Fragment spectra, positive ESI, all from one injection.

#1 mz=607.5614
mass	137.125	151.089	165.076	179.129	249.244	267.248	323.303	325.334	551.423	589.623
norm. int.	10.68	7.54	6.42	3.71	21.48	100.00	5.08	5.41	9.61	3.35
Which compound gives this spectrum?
Ion formula C39H75O4+; adduct and structure open. This scan alone may not settle the call. Eluted at 3916 s.

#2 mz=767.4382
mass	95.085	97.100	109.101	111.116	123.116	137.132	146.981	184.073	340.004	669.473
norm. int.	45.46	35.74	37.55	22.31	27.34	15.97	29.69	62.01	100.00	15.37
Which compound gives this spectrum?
Fragments with one fitting formula: 137.132 C10H17+, 123.116 C9H15+, 111.116 C8H15+, 109.101 C8H13+, 97.100 C7H13+, 95.085 C7H11+. Eluted at 3917 s.

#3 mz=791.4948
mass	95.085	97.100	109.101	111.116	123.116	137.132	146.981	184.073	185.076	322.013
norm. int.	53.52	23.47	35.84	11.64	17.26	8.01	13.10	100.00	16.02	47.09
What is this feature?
Fragments with one fitting formula: 137.132 C10H17+, 123.116 C9H15+, 111.116 C8H15+, 109.101 C8H13+, 97.100 C7H13+, 95.085 C7H11+. Eluted at 3918 s.

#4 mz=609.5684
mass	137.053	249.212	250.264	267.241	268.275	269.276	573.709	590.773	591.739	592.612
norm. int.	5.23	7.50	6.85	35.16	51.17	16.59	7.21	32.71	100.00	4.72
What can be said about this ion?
Tentative composition C39H75O4+. The selected precursor is its M+2 isotope peak. Eluted at 3925 s.

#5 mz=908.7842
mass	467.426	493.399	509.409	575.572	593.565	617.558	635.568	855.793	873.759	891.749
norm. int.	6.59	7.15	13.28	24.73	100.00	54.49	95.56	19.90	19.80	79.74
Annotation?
Tentative composition C55H106NO8+. This scan alone may not settle the call. Eluted at 3930 s.

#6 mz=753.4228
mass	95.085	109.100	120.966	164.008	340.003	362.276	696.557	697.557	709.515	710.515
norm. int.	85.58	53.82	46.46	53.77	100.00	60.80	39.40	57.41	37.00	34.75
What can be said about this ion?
Fragments with one fitting formula: 109.100 C8H13+, 95.085 C7H11+. Eluted at 3934 s.

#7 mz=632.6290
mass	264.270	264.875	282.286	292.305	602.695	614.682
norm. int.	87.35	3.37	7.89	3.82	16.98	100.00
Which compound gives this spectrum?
Likely inorganic or metal-containing ion. This scan alone may not settle the call. Eluted at 3936 s.

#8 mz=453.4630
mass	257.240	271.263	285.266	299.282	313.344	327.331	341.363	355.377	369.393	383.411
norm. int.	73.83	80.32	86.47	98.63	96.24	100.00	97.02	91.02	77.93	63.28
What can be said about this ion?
Tentative composition C30H61O2+. Much of the strong signal is not assigned to this ion. Eluted at 3951 s.

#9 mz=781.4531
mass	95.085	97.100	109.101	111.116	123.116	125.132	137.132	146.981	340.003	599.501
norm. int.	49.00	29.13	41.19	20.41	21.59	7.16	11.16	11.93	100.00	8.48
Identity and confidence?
Fragments with one fitting formula: 137.132 C10H17+, 125.132 C9H17+, 123.116 C9H15+, 111.116 C8H15+, 109.101 C8H13+, 97.100 C7H13+, 95.085 C7H11+. Eluted at 3953 s.

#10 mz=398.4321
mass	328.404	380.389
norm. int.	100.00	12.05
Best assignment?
Ion formula C26H56NO+; adduct and structure open. This scan alone may not settle the call. Eluted at 3989 s.

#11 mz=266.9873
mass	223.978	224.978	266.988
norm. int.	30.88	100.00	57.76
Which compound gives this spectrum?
Likely inorganic or metal-containing ion. Eluted at 3992 s.

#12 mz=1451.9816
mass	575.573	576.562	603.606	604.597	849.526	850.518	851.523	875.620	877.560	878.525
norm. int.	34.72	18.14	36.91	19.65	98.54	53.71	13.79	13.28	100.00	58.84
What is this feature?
Tentative composition C79H146NaO17P2+. This scan alone may not settle the call. Much of the strong signal is not assigned to this ion. Eluted at 4001 s.

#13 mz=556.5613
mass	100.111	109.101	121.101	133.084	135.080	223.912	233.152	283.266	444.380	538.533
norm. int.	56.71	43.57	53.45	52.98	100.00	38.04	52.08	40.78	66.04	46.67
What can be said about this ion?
Tentative composition C35H74NO3+. This scan alone may not settle the call. Eluted at 4006 s.

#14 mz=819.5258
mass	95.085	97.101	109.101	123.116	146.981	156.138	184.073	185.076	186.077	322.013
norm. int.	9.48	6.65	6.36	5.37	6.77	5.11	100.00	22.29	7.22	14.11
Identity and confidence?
Fragments with one fitting formula: 156.138 C9H18NO+, 123.116 C9H15+, 109.101 C8H13+, 97.101 C7H13+, 95.085 C7H11+. Eluted at 4009 s.

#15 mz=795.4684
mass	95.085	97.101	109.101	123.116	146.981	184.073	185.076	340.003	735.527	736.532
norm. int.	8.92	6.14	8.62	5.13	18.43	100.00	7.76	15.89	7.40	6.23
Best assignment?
Fragments with one fitting formula: 123.116 C9H15+, 109.101 C8H13+, 97.101 C7H13+, 95.085 C7H11+. Eluted at 4013 s.

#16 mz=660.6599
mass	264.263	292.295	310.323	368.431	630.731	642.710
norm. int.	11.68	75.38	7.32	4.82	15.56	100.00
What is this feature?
Tentative composition C44H86NO2+. This scan alone may not settle the call. Much of the strong signal is not assigned to this ion. Eluted at 4025 s.

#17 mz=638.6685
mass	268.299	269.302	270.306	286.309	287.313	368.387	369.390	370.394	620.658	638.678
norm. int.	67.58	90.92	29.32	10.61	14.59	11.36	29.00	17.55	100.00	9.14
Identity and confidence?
Tentative composition C42H86NO2+. The selected precursor is its M+2 isotope peak. Eluted at 4025 s.

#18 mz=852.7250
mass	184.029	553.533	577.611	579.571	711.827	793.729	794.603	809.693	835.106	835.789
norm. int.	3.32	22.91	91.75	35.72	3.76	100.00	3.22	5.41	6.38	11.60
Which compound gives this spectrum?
Tentative composition C51H98NO8+. This scan alone may not settle the call. Eluted at 4027 s.

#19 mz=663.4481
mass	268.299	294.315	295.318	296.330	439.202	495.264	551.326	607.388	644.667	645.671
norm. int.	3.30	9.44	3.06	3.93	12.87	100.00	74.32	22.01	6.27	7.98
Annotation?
Likely Tris(2,4-di-tert-butylphenyl)phosphate, CC(C)(C)c1ccc(OP(=O)(Oc2ccc(C(C)(C)C)cc2C(C)(C)C)Oc2ccc(C(C)(C)C)cc2C(C)(C)C)c(C(C)(C)C)c1 or a close isomer (C42H63O4P, [M+H]+). Class: Organic phosphoric acids and derivatives. Eluted at 4031 s.
Possible structures for C42H63O4P [M+H]+ (probability): Tris(2,4-di-tert-butylphenyl)phosphate, CC(C)(C)c1ccc(OP(=O)(Oc2ccc(C(C)(C)C)cc2C(C)(C)C)Oc2ccc(C(C)(C)C)cc2C(C)(C)C)c(C(C)(C)C)c1, p=0.39 | tris(3,5-ditert-butylphenyl) phosphate, CC(C)(C)c1cc(OP(=O)(Oc2cc(C(C)(C)C)cc(C(C)(C)C)c2)Oc2cc(C(C)(C)C)cc(C(C)(C)C)c2)cc(C(C)(C)C)c1, p=0.04 | not listed, p=0.57
Peaks: 439.202: C26H32O4P+ | 495.264: C30H40O4P+ | 551.326: C34H48O4P+ | 607.388: C38H56O4P+

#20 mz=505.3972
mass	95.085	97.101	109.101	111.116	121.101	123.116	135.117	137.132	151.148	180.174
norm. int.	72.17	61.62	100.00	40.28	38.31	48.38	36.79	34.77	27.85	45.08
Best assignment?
Tentative composition C30H53N2O4+. This scan alone may not settle the call. Eluted at 4036 s.
Peaks: 95.085: C7H11+ | 97.101: C7H13+ | 109.101: C8H13+ | 111.116: C8H15+ | 121.101: C9H13+ | 123.116: C9H15+ | 135.117: C10H15+ | 137.132: C10H17+ | 151.148: C11H19+ | 180.174: C12H22N+

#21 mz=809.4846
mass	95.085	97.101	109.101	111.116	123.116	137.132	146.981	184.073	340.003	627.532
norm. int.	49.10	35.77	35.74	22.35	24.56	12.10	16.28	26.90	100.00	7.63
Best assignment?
Fragments with one fitting formula: 137.132 C10H17+, 123.116 C9H15+, 111.116 C8H15+, 109.101 C8H13+, 97.101 C7H13+, 95.085 C7H11+. Eluted at 4039 s.

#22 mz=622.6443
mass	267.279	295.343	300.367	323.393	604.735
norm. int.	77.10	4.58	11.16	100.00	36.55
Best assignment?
Tentative composition C41H84NO2+. This scan alone may not settle the call. Much of the strong signal is not assigned to this ion. Eluted at 4041 s.

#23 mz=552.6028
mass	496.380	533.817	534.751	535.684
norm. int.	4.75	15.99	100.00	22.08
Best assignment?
Likely inorganic or metal-containing ion. Eluted at 4042 s.

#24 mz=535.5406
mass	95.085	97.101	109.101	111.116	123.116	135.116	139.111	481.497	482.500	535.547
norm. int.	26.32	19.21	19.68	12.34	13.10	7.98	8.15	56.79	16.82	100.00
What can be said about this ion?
Likely inorganic or metal-containing ion. This scan alone may not settle the call. Eluted at 4048 s.

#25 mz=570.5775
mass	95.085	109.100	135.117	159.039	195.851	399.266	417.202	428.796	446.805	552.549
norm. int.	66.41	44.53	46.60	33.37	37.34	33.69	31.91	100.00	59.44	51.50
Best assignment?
Tentative composition C36H76NO3+. This scan alone may not settle the call. Eluted at 4049 s.

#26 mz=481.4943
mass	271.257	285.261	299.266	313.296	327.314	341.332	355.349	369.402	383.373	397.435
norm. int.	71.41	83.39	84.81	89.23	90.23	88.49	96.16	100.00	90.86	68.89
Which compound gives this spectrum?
Tentative composition C32H65O2+. This scan alone may not settle the call. Much of the strong signal is not assigned to this ion. Eluted at 4053 s.

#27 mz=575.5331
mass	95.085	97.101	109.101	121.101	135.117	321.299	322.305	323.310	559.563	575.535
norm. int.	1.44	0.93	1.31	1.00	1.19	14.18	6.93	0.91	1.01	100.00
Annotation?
Tentative composition C36H72NaO3+. This ion alone may not settle the call. Eluted at 4053 s.

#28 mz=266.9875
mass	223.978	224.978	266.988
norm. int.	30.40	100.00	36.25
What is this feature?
Likely inorganic or metal-containing ion. Eluted at 4063 s.

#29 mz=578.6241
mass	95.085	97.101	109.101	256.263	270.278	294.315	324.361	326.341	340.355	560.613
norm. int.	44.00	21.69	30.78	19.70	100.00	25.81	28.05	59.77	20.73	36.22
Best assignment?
Fragments with one fitting formula: 109.101 C8H13+, 97.101 C7H13+, 95.085 C7H11+. Eluted at 4070 s.

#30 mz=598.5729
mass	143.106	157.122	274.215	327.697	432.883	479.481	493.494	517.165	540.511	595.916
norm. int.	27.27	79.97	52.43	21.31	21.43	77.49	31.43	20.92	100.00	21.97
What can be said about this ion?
Tentative composition C37H76NO4+. Eluted at 4075 s.
Peaks: 143.106: C8H15O2+ | 157.122: C9H17O2+ | 479.481: C32H63O2+ | 493.494: C33H65O2+

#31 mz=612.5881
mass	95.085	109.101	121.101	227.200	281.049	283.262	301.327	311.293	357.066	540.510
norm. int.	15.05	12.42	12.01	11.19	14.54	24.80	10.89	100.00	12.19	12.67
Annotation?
Likely formula C38H74O4 ([M+NH4]+, ion C38H78NO4+). Eluted at 4085 s.
Possible structures for C38H74O4 [M+NH4]+ (probability): Glycol distearate, CCCCCCCCCCCCCCCCCC(=O)OCCOC(=O)CCCCCCCCCCCCCCCCC, p=0.46 | 1-hexadecanoyloxybutan-2-yl octadecanoate, CCCCCCCCCCCCCCCCCC(=O)OC(CC)COC(=O)CCCCCCCCCCCCCCC, p=0.13 | ethyl 12-octadecanoyloxyoctadecanoate, CCCCCCCCCCCCCCCCCC(=O)OC(CCCCCC)CCCCCCCCCCC(=O)OCC, p=0.03 | not listed, p=0.38
Peaks: 95.085: C7H11+ | 109.101: C8H13+ | 121.101: C9H13+ | 227.200: C14H27O2+ | 283.262: C18H35O2+ | 311.293: C20H39O2+

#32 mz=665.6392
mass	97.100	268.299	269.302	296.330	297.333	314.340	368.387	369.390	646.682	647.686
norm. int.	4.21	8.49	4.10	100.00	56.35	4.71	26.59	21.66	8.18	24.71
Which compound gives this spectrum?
Tentative composition C43H85O4+. This scan alone may not settle the call. Much of the strong signal is not assigned to this ion. Eluted at 4094 s.

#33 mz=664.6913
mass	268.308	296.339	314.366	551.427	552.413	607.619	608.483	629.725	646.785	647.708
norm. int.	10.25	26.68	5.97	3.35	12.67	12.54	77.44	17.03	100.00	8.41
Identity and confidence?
Ion formula C44H90NO2+; adduct and structure open. This scan alone may not settle the call. Much of the strong signal is not assigned to this ion. Eluted at 4100 s.

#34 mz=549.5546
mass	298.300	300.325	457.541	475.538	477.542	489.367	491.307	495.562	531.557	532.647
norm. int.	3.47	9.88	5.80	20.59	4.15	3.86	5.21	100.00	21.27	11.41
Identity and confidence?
Tentative composition C37H73O2+. This scan alone may not settle the call. Eluted at 4102 s.

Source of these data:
Source: Homo sapiens
Mass spectrometer: LTQ Orbitrap Velos
Time: 18 hours
Treatment: MERS-CoV expressing RFP infection
Material: Calu-3 2B4 cells
Method: lipidomics, positive mode
Project: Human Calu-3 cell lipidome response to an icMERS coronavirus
